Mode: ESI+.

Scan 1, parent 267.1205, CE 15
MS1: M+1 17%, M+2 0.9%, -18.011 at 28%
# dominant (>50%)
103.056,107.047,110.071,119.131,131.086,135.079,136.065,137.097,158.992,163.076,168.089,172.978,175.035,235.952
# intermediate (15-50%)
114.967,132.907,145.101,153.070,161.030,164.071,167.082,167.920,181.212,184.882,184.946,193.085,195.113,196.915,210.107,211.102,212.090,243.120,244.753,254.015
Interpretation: Best ion formula, uncertain: C14H19O5+. A better scan would help confirm this. Some main peaks are unassigned, so the spectrum may be mixed. tR 5.7 min.

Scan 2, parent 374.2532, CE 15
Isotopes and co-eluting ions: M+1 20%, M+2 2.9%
# dominant (>50%)
374.254 [C19H36NO6+ (precursor)]
# intermediate (15-50%)
135.117 [C10H15+],297.170 [C16H25O5+ loss of C3H11NO]
# minor (<15%)
105.070 [C8H9+],107.086 [C8H11+],109.102 [C8H13+],111.046 [C6H7O2+],111.083,116.907,119.087,126.148,127.113 [C8H15O+],130.996,136.119,144.102 [C7H14NO2+],145.106,149.134 [C11H17+],153.128 [C10H17O+],153.134,169.122 [C10H17O2+],171.140,177.132,215.033,217.117,224.094,228.751,234.157,242.103,243.091,274.736,276.829,298.178,321.138,324.722,334.965,372.723
Interpretation: C19H36NO6+; most likely C19H35NO6 as [M+H]+. No structure assigned. A better scan would help confirm this. tR 5.7 min.

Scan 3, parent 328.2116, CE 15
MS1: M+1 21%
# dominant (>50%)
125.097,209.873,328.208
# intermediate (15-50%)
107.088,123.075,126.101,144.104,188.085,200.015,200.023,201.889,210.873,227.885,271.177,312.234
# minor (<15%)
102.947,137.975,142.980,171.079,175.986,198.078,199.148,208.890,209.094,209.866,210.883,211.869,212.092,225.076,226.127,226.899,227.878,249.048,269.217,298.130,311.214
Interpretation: Best ion formula, uncertain: C17H30NO5+. Another ion of the same compound would help confirm this. Some main peaks are unassigned, so the spectrum may be mixed. tR 5.7 min.

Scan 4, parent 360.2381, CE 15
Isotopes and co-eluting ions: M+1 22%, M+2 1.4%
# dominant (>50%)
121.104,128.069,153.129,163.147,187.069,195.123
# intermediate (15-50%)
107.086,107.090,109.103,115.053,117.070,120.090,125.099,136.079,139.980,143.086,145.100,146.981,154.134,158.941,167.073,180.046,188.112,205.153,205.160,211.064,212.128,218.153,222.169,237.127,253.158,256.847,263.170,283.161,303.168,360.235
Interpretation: Best ion formula, uncertain: C18H34NO6+. This spectrum alone may not be enough to confirm it. Some main peaks are unassigned, so the spectrum may be mixed. tR 5.8 min.

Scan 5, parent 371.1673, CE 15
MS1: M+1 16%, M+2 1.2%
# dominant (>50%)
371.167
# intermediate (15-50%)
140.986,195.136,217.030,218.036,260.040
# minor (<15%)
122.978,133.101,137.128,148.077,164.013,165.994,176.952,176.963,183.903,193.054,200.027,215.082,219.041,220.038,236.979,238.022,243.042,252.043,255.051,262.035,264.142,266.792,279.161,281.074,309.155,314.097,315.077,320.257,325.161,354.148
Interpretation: Ion formula C16H28NaO8+; adduct and structure open. A better scan would help confirm this. Some main peaks are unassigned, so the spectrum may be mixed. tR 5.8 min.

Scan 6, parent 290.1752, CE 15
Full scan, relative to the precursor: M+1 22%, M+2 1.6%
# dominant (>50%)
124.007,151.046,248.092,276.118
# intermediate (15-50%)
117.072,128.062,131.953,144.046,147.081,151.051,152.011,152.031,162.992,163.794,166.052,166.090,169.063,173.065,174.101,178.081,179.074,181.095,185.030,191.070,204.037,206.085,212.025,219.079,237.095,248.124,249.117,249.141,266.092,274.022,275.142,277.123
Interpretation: Best ion formula, uncertain: C17H24NO3+. A better scan would help confirm this. Some main peaks are unassigned, so the spectrum may be mixed. tR 5.8 min.

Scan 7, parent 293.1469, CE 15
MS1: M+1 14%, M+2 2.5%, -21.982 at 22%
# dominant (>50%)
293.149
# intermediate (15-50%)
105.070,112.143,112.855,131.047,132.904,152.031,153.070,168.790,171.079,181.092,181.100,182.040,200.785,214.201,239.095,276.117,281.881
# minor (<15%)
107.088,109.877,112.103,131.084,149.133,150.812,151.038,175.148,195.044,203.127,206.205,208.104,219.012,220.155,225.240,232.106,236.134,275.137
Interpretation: Ion formula C13H22N2NaO4+; adduct and structure open. A better scan would help confirm this. Some main peaks are unassigned, so the spectrum may be mixed. tR 5.8 min.

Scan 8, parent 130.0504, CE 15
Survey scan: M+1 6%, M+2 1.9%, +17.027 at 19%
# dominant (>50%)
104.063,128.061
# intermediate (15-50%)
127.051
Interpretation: Ion formula C5H8NO3+; adduct and structure open. A better scan would help confirm this. Some main peaks are unassigned, so the spectrum may be mixed. tR 5.9 min.

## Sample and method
MS platform: Waters SYNAPT G2-S
